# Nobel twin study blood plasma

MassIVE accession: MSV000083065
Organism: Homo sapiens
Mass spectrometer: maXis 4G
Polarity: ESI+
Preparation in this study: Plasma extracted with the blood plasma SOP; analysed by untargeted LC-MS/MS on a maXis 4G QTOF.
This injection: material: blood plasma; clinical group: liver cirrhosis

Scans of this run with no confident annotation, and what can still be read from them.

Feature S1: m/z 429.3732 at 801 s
> 429.373   999 precursor
> 275.197   25
> 219.137   67 C14H19O2+
> 205.121   79 C13H17O2+
> 201.129   46
> 191.104   75
> 190.902   26
> 177.091   126 C11H13O2+
> 175.111   39 C12H15O+
> 166.096   21
> 165.091   410 C10H13O2+
> 163.111   73 C11H15O+
> 149.095   32 C10H13O+
> 137.098   24
> 135.117   35 C10H15+
> 135.079   31 C9H11O+
> 123.082   24
> 81.070   21 C6H9+
Annotation?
Best ion formula, uncertain: C29H49O2+. Likely class: Prenol lipids. Estimated probability 0.69.
Chance of each structure for C29H48O2 [M+H]+: 0.24 C=C(C)CCCC(C)CCCC(C)CCCC1(C)CCc2c(C)c(O)c(C)c(C)c2O1 | 0.76 not listed

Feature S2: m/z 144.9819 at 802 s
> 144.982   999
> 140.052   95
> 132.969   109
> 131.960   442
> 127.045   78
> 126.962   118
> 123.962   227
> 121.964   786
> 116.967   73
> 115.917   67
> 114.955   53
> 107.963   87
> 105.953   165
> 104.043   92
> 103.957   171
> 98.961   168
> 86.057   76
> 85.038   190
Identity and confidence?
Reads as inorganic or metal-containing ion. Estimated probability 0.80.

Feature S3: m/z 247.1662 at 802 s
> 247.162   232
> 236.895   48
> 231.139   42
> 223.863   51
> 205.106   44
> 190.120   45
> 165.111   106
> 163.082   51
> 159.092   41
> 159.010   44
> 158.985   24
> 148.087   30
> 139.057   56
> 134.076   29
> 125.088   111
> 124.086   999 C6H10N3+
> 123.078   46
> 118.963   31
What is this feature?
Best ion formula, uncertain: C12H19N6+. A better scan would help confirm this. Estimated probability 0.90.

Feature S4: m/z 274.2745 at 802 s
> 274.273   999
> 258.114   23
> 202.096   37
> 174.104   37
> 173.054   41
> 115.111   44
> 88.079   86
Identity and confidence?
Composition C16H36NO2+; not identified further. A better scan would help confirm this.

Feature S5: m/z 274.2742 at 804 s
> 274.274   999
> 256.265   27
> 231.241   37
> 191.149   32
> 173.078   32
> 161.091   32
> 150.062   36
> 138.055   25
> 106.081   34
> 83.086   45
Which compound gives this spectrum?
Composition C16H36NO2+; not identified further.

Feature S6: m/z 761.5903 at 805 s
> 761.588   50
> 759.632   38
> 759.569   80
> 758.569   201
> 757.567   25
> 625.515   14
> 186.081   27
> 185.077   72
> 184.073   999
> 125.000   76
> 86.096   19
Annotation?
Probably PC 34:1, C42H82NO8P, as [M+H]+. What was isolated is the M+1 isotope of that ion. Estimated probability 0.86.

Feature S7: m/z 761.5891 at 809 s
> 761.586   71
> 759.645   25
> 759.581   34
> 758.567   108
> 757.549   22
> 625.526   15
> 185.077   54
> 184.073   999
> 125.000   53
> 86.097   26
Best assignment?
Probably PC 34:1, C42H82NO8P, as [M+H]+. What was isolated is the M+1 isotope of that ion. Estimated probability 0.87.

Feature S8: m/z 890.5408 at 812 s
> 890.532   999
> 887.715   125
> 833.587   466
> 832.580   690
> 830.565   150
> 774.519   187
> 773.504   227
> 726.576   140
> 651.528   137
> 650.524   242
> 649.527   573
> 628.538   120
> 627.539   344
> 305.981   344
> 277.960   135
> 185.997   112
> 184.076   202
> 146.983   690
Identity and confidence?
Unassigned.

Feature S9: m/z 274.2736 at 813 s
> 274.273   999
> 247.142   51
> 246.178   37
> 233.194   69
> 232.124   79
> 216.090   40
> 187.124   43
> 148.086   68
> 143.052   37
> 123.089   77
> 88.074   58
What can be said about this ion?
Composition C16H36NO2+; not identified further. A better scan would help confirm this.

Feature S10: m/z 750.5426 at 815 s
> 750.538   113 precursor
> 747.607   170
> 747.513   186
> 746.519   110
> 609.522   130 C41H69O3+
> 568.508   132 C38H66NO2+
> 484.285   71
> 391.286   93
> 390.275   97 C20H41NO4P+
> 361.276   202 C26H35N+•
> 292.308   75
> 186.076   92
> 185.077   64
> 184.074   999 C5H15NO4P+
> 166.094   75
> 164.009   76
> 120.967   85
> 87.058   70
Annotation?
Best ion formula, uncertain: C43H77NO7P+. Likely class: Glycerophospholipids. Estimated probability 0.80.

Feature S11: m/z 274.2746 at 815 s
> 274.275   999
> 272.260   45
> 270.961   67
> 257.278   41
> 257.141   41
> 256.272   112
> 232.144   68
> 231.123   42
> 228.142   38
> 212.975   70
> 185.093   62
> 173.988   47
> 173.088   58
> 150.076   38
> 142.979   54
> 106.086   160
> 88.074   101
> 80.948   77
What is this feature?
Best ion formula, uncertain: C16H36NO2+.

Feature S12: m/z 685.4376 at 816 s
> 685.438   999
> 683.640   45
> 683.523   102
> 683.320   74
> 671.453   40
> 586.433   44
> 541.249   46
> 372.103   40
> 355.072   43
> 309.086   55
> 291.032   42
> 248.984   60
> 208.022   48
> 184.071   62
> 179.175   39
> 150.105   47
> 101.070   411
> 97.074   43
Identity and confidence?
Best ion formula, uncertain: C42H63NaO4P+. Another ion of the same compound would help confirm this.

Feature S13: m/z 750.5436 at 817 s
> 750.539   263 precursor
> 748.604   120
> 747.593   73
> 747.514   144
> 746.624   70
> 610.524   73
> 609.529   211
> 569.516   73
> 568.502   73
> 484.281   126 C25H43NO6P+
> 391.277   66
> 390.276   186 C20H41NO4P+
> 361.273   291 C23H37O3+
> 185.077   146
> 184.073   999 C5H15NO4P+
> 147.114   58
> 146.985   87
> 133.101   91 C10H13+
Best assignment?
Best ion formula, uncertain: C43H77NO7P+. Likely class: Glycerophospholipids. Estimated probability 0.83.

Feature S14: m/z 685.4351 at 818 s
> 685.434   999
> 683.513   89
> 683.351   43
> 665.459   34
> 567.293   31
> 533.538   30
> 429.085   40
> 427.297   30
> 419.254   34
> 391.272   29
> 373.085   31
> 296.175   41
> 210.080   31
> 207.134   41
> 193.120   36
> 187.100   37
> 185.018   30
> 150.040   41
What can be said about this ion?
Composition C42H63NaO4P+; not identified further. Another ion of the same compound would help confirm this.

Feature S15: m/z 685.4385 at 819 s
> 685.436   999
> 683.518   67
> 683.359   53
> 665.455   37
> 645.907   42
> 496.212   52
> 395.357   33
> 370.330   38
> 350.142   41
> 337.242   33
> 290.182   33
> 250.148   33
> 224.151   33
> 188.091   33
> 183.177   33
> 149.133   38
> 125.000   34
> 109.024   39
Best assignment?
Best ion formula, uncertain: C42H63NaO4P+. Another ion of the same compound would help confirm this.

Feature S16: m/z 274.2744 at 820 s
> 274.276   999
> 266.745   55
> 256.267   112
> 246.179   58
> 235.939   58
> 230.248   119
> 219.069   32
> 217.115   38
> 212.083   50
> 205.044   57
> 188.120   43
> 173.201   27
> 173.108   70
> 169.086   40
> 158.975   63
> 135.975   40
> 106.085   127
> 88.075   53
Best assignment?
Low-mass fragments fit 88.075 C4H10NO+.

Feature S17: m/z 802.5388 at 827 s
> 802.543   100
> 800.658   39
> 800.596   23
> 800.548   29
> 799.686   47
> 799.611   59
> 782.559   39
> 743.462   24
> 621.495   21
> 619.462   37
> 284.000   23
> 185.077   33
> 184.073   999
> 147.984   22
> 146.982   99 C2H5NaO4P+
> 131.085   23
> 125.000   80
> 86.098   24
Best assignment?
Best ion formula, uncertain: C44H78NNaO8P+. Estimated probability 0.74.

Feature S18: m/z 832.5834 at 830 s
> 832.584   999 precursor
> 774.509   32
> 773.513   93
> 651.522   58
> 650.580   30
> 650.521   195 C37H74NNaO4P+
> 649.516   346
> 628.535   27
> 627.536   98 C44H69NO+•
> 489.238   37
> 341.304   39 C21H41O3+
> 185.076   46
> 184.073   419
> 164.994   26
> 146.981   376 C2H5NaO4P+
> 133.101   28 C10H13+
> 124.998   35
> 86.096   135 C5H12N+
Identity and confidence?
Best ion formula, uncertain: C46H84NNaO8P+. Likely class: Glycerophospholipids. Estimated probability 0.61.

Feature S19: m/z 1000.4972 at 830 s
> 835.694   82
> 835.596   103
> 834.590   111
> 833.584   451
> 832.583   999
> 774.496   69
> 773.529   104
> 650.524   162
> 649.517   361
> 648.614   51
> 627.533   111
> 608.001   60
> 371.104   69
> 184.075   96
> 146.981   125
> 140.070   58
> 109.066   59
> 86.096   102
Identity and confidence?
Low-mass fragments fit 140.070 C7H10NO2+, 86.096 C5H12N+.

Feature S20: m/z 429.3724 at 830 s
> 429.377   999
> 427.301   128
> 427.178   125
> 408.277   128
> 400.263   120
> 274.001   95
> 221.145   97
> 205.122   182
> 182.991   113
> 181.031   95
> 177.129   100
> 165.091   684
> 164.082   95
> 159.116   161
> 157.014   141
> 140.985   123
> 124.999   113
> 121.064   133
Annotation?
Low-mass fragments fit 159.116 C12H15+.

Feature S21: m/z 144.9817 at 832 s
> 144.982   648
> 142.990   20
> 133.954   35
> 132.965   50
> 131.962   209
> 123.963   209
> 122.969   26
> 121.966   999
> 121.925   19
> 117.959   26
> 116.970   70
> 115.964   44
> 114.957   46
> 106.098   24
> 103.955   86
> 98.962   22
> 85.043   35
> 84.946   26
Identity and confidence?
Reads as inorganic or metal-containing ion. Estimated probability 0.80.

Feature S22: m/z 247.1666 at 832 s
> 247.163   178 precursor
> 206.136   101
> 205.126   48
> 204.990   45
> 204.109   78
> 204.075   31
> 189.073   36
> 177.076   50
> 165.113   99 C8H13N4+ loss of C4H6N2
> 164.046   34
> 151.099   37
> 148.089   114
> 125.089   109
> 124.087   999 C6H10N3+
> 121.028   45
> 118.949   38
> 102.083   27
> 80.948   260
Which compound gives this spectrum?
Best ion formula, uncertain: C12H19N6+. A better scan would help confirm this. Estimated probability 0.86.

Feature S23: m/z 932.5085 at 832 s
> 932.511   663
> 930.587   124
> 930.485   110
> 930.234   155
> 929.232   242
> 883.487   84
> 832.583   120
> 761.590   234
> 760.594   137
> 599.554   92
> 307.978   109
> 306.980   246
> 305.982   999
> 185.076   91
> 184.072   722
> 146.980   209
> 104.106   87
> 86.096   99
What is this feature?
Low-mass fragments fit 104.106 C5H14NO+, 86.096 C5H12N+.

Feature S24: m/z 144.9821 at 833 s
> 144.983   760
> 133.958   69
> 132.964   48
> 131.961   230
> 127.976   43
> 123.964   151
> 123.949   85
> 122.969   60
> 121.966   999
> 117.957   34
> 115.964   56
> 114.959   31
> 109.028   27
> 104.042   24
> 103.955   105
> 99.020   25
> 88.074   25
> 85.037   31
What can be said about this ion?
Reads as inorganic or metal-containing ion. Estimated probability 0.80.

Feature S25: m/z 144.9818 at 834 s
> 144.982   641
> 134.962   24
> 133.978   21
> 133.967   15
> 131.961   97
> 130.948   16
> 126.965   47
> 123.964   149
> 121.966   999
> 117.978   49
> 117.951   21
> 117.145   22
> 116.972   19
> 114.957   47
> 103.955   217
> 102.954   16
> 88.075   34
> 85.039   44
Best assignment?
Reads as inorganic or metal-containing ion. Estimated probability 0.80.
